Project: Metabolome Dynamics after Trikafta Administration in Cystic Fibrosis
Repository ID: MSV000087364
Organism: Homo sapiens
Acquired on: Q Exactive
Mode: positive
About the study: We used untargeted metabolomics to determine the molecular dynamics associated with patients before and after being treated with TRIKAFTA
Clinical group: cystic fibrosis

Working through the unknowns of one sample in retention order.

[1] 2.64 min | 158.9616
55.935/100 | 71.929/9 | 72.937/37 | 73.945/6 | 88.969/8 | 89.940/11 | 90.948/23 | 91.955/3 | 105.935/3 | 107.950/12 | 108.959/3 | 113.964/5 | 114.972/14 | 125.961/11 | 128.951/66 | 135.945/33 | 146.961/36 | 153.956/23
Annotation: Likely inorganic or metal-containing ion. Confidence 0.80.

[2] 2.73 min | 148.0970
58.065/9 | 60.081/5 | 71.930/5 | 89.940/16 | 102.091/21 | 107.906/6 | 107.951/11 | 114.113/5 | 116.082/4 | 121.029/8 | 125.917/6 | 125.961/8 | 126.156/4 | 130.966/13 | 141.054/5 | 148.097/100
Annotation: The ion is C6H14NO3+. A better scan would help confirm this.

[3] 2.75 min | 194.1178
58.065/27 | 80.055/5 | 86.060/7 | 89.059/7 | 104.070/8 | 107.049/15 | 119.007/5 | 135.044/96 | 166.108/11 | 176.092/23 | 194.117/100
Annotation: [M]+ of C11H16NO2; best candidate, uncertain: (4-carboxyphenyl)methyl-trimethylazanium, C[N+](C)(C)Cc1ccc(C(=O)O)cc1. Confidence 0.55.
Assigned peaks: m/z 58.065 C3H8N+; m/z 86.060 C4H8NO+; m/z 104.070 C4H10NO2+ (loss of C7H6); m/z 107.049 C7H7O+ (loss of C4H9NO); m/z 135.044 C8H7O2+ (loss of C3H9N); m/z 194.117 C11H16NO2+ precursor
Chance of each structure for C11H16NO2 [M]+: (4-carboxyphenyl)methyl-trimethylazanium, C[N+](C)(C)Cc1ccc(C(=O)O)cc1 (55%); (3-carboxyphenyl)methyl-trimethylazanium, C[N+](C)(C)Cc1cccc(C(=O)O)c1 (6%); something else (39%)

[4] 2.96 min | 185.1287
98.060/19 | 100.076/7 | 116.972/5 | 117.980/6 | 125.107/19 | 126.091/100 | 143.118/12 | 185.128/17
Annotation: [M+H]+ of C9H16N2O2, probably N-[3-(2-oxopyrrolidin-1-yl)propyl]acetamide, CC(=O)NCCCN1CCCC1=O. Class: Pyrrolidines. Confidence 0.76.
Assigned peaks: m/z 98.060 C5H8NO+ (loss of C4H9NO); m/z 100.076 C5H10NO+ (loss of C4H7NO); m/z 125.107 C7H13N2+ (loss of C2H4O2); m/z 126.091 C7H12NO+ (loss of C2H5NO); m/z 143.118 C7H15N2O+ (loss of C2H2O); m/z 185.128 C9H17N2O2+ precursor
Chance of each structure for C9H16N2O2 [M+H]+: N-[3-(2-oxopyrrolidin-1-yl)propyl]acetamide, CC(=O)NCCCN1CCCC1=O (76%); something else (24%)

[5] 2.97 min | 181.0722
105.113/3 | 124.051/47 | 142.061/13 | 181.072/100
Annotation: [M+H]+ of C7H8N4O2; a weak lead is Theophylline, Cn1c(=O)c2[nH]cnc2n(C)c1=O or something close to it. Confidence 0.52.
Assigned peaks: m/z 124.051 C5H6N3O+ (loss of C2H3NO); m/z 142.061 C5H8N3O2+ (loss of C2HN); m/z 181.072 C7H9N4O2+ precursor
Chance of each structure for C7H8N4O2 [M+H]+: Theophylline, Cn1c(=O)c2[nH]cnc2n(C)c1=O (47%); Paraxanthine, Cn1c(O)nc2ncn(C)c2c1=O (13%); Cn1c2ncnc-2c(O)n(C)c1=O (10%); something else (30%)

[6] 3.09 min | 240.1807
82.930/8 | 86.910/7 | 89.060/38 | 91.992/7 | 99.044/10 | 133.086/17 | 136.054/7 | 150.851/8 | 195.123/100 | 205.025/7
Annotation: [M+NH4]+ of C10H22O5, probably 3,6,9,12-Tetraoxatetradecan-1-ol, CCOCCOCCOCCOCCO. Class: Organooxygen compounds. A better scan would help confirm this. Confidence 0.72.
Assigned peaks: m/z 89.060 C4H9O2+; m/z 99.044 C5H7O2+; m/z 195.123 C8H19O5+ (loss of C2H7N)
Chance of each structure for C10H22O5 [M+NH4]+: 3,6,9,12-Tetraoxatetradecan-1-ol, CCOCCOCCOCCOCCO (72%); something else (28%)

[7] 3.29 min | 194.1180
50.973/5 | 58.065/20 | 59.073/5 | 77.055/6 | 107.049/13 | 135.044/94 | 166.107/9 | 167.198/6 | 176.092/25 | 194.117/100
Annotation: [M]+ of C11H16NO2; best candidate, uncertain: (4-carboxyphenyl)methyl-trimethylazanium, C[N+](C)(C)Cc1ccc(C(=O)O)cc1. Confidence 0.55.
Assigned peaks: m/z 58.065 C3H8N+; m/z 107.049 C7H7O+ (loss of C4H9NO); m/z 135.044 C8H7O2+ (loss of C3H9N); m/z 194.117 C11H16NO2+ precursor
Chance of each structure for C11H16NO2 [M]+: (4-carboxyphenyl)methyl-trimethylazanium, C[N+](C)(C)Cc1ccc(C(=O)O)cc1 (55%); (3-carboxyphenyl)methyl-trimethylazanium, C[N+](C)(C)Cc1cccc(C(=O)O)c1 (6%); something else (39%)

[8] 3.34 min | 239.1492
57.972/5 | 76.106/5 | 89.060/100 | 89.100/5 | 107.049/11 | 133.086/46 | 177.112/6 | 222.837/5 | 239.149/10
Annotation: [M+H]+ of C10H22O6, probably pentaethylene glycol, OCCOCCOCCOCCOCCO. Class: Organooxygen compounds. Confidence 0.88.
Assigned peaks: m/z 89.060 C4H9O2+; m/z 107.049 C7H7O+; m/z 133.086 C6H13O3+; m/z 177.112 C8H17O4+ (loss of C2H6O2); m/z 239.149 C10H23O6+ precursor
Chance of each structure for C10H22O6 [M+H]+: pentaethylene glycol, OCCOCCOCCOCCOCCO (88%); something else (12%)

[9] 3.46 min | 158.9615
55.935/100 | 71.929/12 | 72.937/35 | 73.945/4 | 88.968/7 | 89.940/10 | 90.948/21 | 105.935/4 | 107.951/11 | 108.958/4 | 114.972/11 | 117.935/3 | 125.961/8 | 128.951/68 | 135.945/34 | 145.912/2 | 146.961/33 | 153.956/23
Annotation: Likely inorganic or metal-containing ion. Confidence 0.80.

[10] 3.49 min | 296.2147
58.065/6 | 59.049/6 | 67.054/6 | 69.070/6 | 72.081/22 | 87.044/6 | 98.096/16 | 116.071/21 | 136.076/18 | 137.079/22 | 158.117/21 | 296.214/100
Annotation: Low-mass fragments fit 98.096 C6H12N+, 87.044 C4H7O2+, 72.081 C4H10N+, 69.070 C5H9+, 67.054 C5H7+, 59.049 C3H7O+, 58.065 C3H8N+.

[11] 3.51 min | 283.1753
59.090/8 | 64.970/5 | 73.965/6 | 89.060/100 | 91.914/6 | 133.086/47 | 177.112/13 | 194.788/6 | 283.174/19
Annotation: [M+H]+ of C12H26O7, probably Hexaethylene glycol, OCCOCCOCCOCCOCCOCCO. Class: Organooxygen compounds. Confidence 0.81.
Assigned peaks: m/z 89.060 C4H9O2+; m/z 133.086 C6H13O3+; m/z 177.112 C8H17O4+; m/z 283.174 C12H27O7+ precursor
Chance of each structure for C12H26O7 [M+H]+: Hexaethylene glycol, OCCOCCOCCOCCOCCOCCO (81%); something else (19%)

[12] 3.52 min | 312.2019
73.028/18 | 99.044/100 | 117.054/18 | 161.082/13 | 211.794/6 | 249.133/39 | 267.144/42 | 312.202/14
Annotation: [M+NH4]+ of C13H26O7; a weak lead is CCOC(=O)CCOCCOCCOCCOCCO or something close to it. Class: Carboxylic acids and derivatives. Confidence 0.51.
Assigned peaks: m/z 73.028 C3H5O2+; m/z 99.044 C5H7O2+; m/z 117.054 C5H9O3+; m/z 249.133 C11H21O6+ (loss of C2H9NO); m/z 267.144 C11H23O7+ (loss of C2H7N); m/z 312.202 C13H30NO7+ precursor
Chance of each structure for C13H26O7 [M+NH4]+: CCOC(=O)CCOCCOCCOCCOCCO (35%); CCOCCOCCOCCOCCOCCC(=O)O (24%); something else (41%)

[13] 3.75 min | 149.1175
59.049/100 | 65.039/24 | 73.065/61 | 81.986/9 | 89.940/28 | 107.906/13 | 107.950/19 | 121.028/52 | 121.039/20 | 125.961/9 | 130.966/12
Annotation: Ion C7H17O3+, likely [M+H]+ of C7H16O3; structure open. Class: Organooxygen compounds. Confidence 0.80.
Assigned peaks: m/z 59.049 C3H7O+ (loss of C4H10O2); m/z 65.039 C5H5+ (loss of C2H12O3); m/z 73.065 C4H9O+ (loss of C3H8O2)

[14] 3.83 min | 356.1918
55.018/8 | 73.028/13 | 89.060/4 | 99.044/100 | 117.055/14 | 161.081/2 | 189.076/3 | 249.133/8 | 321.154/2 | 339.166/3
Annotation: [M+NH4]+ of C14H26O9; best candidate, uncertain: O=C(O)CCOCCOCCOCCOCCOCCC(=O)O. Class: Carboxylic acids and derivatives. Confidence 0.52.
Assigned peaks: m/z 55.018 C3H3O+; m/z 73.028 C3H5O2+; m/z 89.060 C4H9O2+; m/z 99.044 C5H7O2+; m/z 117.055 C5H9O3+; m/z 249.133 C11H21O6+
Chance of each structure for C14H26O9 [M+NH4]+: O=C(O)CCOCCOCCOCCOCCOCCC(=O)O (52%); something else (48%)

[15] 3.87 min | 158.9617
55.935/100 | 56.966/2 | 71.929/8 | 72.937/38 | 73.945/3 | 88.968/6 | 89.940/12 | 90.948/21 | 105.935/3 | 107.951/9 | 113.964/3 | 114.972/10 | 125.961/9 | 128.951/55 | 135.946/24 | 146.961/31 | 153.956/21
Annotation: Likely inorganic or metal-containing ion. Confidence 0.80.

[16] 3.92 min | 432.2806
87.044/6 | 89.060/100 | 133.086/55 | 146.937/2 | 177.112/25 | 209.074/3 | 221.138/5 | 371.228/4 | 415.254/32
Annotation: [M+NH4]+ of C18H38O10, probably Nonaethylene glycol, OCCOCCOCCOCCOCCOCCOCCOCCOCCO. Class: Organooxygen compounds. Confidence 0.88.
Assigned peaks: m/z 87.044 C4H7O2+; m/z 89.060 C4H9O2+; m/z 133.086 C6H13O3+; m/z 177.112 C8H17O4+; m/z 221.138 C10H21O5+; m/z 371.228 C16H35O9+ (loss of C2H7NO); m/z 415.254 C18H39O10+ (loss of NH3)
Chance of each structure for C18H38O10 [M+NH4]+: Nonaethylene glycol, OCCOCCOCCOCCOCCOCCOCCOCCOCCO (88%); something else (12%)

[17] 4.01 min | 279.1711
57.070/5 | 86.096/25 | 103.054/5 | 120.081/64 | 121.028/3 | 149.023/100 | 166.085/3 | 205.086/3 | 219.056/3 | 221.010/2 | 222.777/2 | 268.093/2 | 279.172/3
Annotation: [M+H]+ of C15H22N2O3; a weak lead is H-Ile-Phe, CCC(C)C(N)C(=O)NC(Cc1ccccc1)C(=O)O or something close to it. Class: Carboxylic acids and derivatives. Confidence 0.62.
Assigned peaks: m/z 57.070 C4H9+; m/z 86.096 C5H12N+; m/z 103.054 C8H7+; m/z 120.081 C8H10N+; m/z 149.023 C8H5O3+; m/z 279.172 C15H23N2O3+ precursor
Chance of each structure for C15H22N2O3 [M+H]+: H-Leu-Phe-OH, CC(C)CC(N)C(=O)NC(Cc1ccccc1)C(=O)O (12%); H-Phe-Leu-OH, CC(C)CC(NC(=O)C(N)Cc1ccccc1)C(=O)O (6%); H-Ile-Phe, CCC(C)C(N)C(=O)NC(Cc1ccccc1)C(=O)O (5%); Phenylalanylisoleucine, CCC(C)C(NC(=O)C(N)Cc1ccccc1)C(=O)O (3%); something else (74%)

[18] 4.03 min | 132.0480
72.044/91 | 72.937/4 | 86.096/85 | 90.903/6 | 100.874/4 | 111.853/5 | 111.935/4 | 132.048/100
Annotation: Tentative composition C5H10NOS+. A better scan would help confirm this. Confidence 0.70.
Assigned peaks: m/z 72.044 C3H6NO+ (loss of C2H4S); m/z 132.048 C5H10NOS+ precursor

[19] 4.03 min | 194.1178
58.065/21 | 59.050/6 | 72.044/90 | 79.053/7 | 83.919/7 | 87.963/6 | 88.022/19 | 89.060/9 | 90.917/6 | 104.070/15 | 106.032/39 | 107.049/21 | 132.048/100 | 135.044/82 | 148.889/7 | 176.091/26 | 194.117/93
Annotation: Ion C11H16NO2+, likely [M+H]+ of C11H15NO2; structure open. A better scan would help confirm this. Confidence 0.90.
Assigned peaks: m/z 58.065 C3H8N+; m/z 59.050 C3H7O+; m/z 72.044 C3H6NO+; m/z 104.070 C4H10NO2+ (loss of C7H6); m/z 107.049 C7H7O+ (loss of C4H9NO); m/z 135.044 C8H7O2+ (loss of C3H9N); m/z 194.117 C11H16NO2+ precursor
Chance of each structure for C11H15NO2 [M+H]+: Butyl 4-aminobenzoate, CCCCOC(=O)c1ccc(N)cc1 (29%); pentyl pyridine-4-carboxylate, CCCCCOC(=O)c1ccncc1 (10%); something else (61%)

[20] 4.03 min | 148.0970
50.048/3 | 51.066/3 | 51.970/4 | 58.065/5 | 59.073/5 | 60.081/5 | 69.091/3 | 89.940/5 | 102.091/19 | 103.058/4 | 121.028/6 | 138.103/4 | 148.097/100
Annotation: The ion is C6H14NO3+. A better scan would help confirm this. Confidence 0.98.
Assigned peaks: m/z 58.065 C3H8N+ (loss of C3H6O3); m/z 60.081 C3H10N+ (loss of C3H4O3); m/z 102.091 C5H12NO+ (loss of CH2O2); m/z 148.097 C6H14NO3+ precursor

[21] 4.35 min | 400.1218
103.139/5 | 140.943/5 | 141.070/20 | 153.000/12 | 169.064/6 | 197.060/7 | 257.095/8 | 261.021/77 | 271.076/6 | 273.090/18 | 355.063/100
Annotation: Tentative composition C21H22NO5S+. Confidence 0.77.
Assigned peaks: m/z 141.070 C11H9+; m/z 153.000 C7H5O2S+; m/z 169.064 C12H9O+; m/z 197.060 C13H9O2+; m/z 261.021 C13H9O4S+; m/z 273.090 C19H13O2+; m/z 355.063 C19H15O5S+ (loss of C2H7N)

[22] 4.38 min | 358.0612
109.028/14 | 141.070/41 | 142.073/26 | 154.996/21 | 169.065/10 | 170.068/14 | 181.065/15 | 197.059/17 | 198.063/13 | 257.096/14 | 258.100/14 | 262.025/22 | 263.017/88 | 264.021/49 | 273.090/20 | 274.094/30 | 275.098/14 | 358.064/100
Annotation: Likely metal adduct ion. Confidence 0.66.

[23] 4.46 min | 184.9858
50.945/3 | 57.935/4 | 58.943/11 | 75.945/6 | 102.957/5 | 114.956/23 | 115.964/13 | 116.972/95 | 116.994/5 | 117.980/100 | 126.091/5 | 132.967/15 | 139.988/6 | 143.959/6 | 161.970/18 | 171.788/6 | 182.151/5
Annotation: Likely inorganic or metal-containing ion. Confidence 0.80.

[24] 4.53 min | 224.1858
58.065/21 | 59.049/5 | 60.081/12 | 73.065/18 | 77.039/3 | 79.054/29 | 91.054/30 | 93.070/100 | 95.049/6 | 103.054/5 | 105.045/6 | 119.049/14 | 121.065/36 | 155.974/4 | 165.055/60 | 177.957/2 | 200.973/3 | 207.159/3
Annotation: Tentative composition C10H26NO4+. Confidence 0.65.
Assigned peaks: m/z 59.049 C3H7O+; m/z 73.065 C4H9O+; m/z 79.054 C6H7+; m/z 91.054 C7H7+; m/z 93.070 C7H9+; m/z 95.049 C6H7O+

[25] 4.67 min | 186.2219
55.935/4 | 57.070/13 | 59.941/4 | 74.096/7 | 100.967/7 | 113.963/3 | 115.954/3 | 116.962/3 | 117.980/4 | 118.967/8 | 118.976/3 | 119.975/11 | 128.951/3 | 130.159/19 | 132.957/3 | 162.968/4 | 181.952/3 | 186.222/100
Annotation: The ion is C12H28N+.
